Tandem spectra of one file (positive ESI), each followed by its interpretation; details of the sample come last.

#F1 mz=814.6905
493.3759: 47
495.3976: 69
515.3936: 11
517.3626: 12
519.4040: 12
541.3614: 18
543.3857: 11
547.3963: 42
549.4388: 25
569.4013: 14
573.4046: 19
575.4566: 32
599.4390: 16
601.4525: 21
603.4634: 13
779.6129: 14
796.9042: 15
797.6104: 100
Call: Tentative composition C51H92NO6+. Much of the strong signal is not assigned to this ion. RT = 26.0 min

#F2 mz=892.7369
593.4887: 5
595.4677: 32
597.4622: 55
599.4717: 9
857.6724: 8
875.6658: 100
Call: Tentative composition C57H98NO6+. A better scan would help confirm this. Much of the strong signal is not assigned to this ion. RT = 26.0 min

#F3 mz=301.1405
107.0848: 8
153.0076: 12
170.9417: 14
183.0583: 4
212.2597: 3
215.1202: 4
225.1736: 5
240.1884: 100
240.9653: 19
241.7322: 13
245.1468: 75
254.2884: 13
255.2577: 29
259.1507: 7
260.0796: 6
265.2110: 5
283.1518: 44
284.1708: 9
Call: Tentative composition C16H22NaO4+. A better scan would help confirm this. Much of the strong signal is not assigned to this ion. RT = 25.8 min

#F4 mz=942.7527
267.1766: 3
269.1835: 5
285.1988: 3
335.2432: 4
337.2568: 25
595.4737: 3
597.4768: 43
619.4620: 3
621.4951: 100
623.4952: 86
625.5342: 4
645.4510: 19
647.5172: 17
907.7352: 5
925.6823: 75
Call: Ion formula C61H100NO6+; adduct and structure open. RT = 26.1 min

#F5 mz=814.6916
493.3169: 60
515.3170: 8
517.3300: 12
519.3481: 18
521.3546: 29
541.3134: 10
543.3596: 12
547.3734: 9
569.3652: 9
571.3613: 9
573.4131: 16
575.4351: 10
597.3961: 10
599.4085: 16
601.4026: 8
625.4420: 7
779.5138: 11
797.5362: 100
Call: Ion formula C51H92NO6+; adduct and structure open. A better scan would help confirm this. Much of the strong signal is not assigned to this ion. RT = 25.9 min

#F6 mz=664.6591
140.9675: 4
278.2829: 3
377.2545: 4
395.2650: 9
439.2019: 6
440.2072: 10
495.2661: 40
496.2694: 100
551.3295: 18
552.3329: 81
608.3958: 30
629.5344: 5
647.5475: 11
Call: Tentative composition C43H86NO3+. Much of the strong signal is not assigned to this ion. RT = 25.5 min

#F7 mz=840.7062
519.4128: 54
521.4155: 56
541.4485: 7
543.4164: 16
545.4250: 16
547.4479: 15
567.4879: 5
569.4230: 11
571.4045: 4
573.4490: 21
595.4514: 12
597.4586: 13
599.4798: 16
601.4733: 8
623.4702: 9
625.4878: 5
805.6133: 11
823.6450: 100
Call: Tentative composition C53H94NO6+. Much of the strong signal is not assigned to this ion. RT = 26.0 min

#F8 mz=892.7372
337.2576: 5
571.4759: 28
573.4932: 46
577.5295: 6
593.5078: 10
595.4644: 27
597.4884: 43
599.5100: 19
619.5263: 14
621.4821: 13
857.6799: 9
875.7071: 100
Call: Tentative composition C57H98NO6+. A better scan would help confirm this. RT = 26.1 min

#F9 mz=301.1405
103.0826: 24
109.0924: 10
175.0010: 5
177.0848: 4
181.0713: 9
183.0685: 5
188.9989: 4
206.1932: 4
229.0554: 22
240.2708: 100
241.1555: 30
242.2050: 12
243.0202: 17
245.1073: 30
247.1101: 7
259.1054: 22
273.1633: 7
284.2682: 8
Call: Tentative composition C16H22NaO4+. A better scan would help confirm this. Much of the strong signal is not assigned to this ion. RT = 25.6 min

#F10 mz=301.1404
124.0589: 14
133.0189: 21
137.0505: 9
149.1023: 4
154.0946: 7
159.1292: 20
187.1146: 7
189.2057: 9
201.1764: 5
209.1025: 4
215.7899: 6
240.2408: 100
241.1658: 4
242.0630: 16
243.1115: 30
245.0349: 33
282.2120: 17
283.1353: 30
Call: Tentative composition C16H22NaO4+. A better scan would help confirm this. Much of the strong signal is not assigned to this ion. RT = 26.1 min

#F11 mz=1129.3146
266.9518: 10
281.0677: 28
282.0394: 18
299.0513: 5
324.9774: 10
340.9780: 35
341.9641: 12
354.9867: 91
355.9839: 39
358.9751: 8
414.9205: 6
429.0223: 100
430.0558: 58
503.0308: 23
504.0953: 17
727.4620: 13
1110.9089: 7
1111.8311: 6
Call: Reads as siloxane background ion. A better scan would help confirm this. RT = 25.5 min

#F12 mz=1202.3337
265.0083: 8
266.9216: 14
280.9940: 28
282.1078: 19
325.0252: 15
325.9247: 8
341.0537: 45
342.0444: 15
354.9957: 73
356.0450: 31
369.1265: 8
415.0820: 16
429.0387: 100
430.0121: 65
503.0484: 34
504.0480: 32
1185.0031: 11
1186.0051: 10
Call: Reads as siloxane background ion. A better scan would help confirm this. RT = 25.8 min

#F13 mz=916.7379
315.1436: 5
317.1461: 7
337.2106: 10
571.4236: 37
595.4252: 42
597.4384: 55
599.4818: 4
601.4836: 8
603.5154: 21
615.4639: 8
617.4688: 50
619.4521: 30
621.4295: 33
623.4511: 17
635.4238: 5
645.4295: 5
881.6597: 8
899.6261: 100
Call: Tentative composition C59H98NO6+. RT = 25.9 min

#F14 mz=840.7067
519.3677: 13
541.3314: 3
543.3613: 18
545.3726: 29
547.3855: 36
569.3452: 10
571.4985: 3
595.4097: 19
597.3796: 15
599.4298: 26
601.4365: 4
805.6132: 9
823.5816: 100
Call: Tentative composition C53H94NO6+. Much of the strong signal is not assigned to this ion. RT = 25.9 min

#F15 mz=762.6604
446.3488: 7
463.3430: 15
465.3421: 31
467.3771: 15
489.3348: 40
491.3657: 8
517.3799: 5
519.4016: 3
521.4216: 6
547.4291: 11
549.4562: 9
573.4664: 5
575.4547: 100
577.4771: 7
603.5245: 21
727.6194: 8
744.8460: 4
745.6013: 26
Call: Tentative composition C47H88NO6+. A better scan would help confirm this. RT = 25.7 min.
Peak assignments: 446.3488 = C24H48NO6+; 463.3430 = C28H47O5+; 521.4216 = C32H57O5+; 575.4547 = C35H61NO5+•; 603.5245 = C38H69NO4+•

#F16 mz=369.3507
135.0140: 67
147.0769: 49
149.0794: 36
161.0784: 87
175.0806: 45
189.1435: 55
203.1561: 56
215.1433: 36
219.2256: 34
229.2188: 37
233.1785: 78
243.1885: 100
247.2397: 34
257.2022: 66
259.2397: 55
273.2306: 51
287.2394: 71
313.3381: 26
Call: Ion formula C27H45+; adduct and structure open. A better scan would help confirm this. Much of the strong signal is not assigned to this ion. RT = 25.7 min

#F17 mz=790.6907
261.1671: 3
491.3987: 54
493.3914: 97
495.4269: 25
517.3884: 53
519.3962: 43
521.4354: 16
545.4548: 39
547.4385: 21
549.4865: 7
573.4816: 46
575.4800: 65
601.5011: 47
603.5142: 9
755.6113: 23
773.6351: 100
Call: Tentative composition C49H92NO6+. RT = 26.2 min

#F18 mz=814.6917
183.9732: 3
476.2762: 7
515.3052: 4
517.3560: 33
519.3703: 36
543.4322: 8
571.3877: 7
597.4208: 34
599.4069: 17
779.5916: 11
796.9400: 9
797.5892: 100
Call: Tentative composition C51H92NO6+. A better scan would help confirm this. Much of the strong signal is not assigned to this ion. RT = 25.6 min

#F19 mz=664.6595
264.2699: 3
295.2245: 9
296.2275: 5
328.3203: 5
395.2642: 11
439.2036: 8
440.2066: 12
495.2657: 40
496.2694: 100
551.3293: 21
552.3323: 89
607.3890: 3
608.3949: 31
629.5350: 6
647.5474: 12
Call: Tentative composition C43H86NO3+. Much of the strong signal is not assigned to this ion. RT = 25.7 min

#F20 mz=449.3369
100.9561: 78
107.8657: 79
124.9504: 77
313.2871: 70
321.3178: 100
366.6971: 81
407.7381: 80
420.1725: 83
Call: Tentative composition C26H45N2O4+. A better scan would help confirm this. RT = 25.4 min

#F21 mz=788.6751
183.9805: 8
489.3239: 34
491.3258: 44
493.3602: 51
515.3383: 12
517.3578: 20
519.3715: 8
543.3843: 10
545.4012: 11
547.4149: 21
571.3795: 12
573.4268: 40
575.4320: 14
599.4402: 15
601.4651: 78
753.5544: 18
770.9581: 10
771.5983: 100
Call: Tentative composition C49H90NO6+. Much of the strong signal is not assigned to this ion. RT = 25.7 min

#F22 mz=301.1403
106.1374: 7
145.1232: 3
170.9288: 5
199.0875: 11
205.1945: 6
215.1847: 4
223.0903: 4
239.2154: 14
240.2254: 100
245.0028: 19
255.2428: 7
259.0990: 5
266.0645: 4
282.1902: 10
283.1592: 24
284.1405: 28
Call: Tentative composition C16H22NaO4+. A better scan would help confirm this. Much of the strong signal is not assigned to this ion. RT = 25.5 min

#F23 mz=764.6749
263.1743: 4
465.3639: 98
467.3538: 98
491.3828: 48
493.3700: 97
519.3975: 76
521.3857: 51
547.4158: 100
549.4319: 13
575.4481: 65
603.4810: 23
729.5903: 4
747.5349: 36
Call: Tentative composition C47H90NO6+. Much of the strong signal is not assigned to this ion. RT = 26.0 min

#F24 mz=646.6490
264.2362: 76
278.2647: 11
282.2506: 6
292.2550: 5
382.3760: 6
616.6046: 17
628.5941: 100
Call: Tentative composition C43H84NO2+. A better scan would help confirm this. Much of the strong signal is not assigned to this ion. RT = 25.7 min

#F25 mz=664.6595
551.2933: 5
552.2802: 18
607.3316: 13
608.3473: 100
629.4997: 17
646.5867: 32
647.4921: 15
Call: Tentative composition C43H86NO3+. A better scan would help confirm this. Much of the strong signal is not assigned to this ion. RT = 25.7 min

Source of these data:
MS platform: LTQ Velos ETD
Study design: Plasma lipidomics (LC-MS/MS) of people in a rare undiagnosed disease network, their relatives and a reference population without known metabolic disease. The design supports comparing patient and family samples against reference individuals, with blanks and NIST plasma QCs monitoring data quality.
Run type: pooled QC
Method: LC-MS/MS lipidomics positive mode
Study: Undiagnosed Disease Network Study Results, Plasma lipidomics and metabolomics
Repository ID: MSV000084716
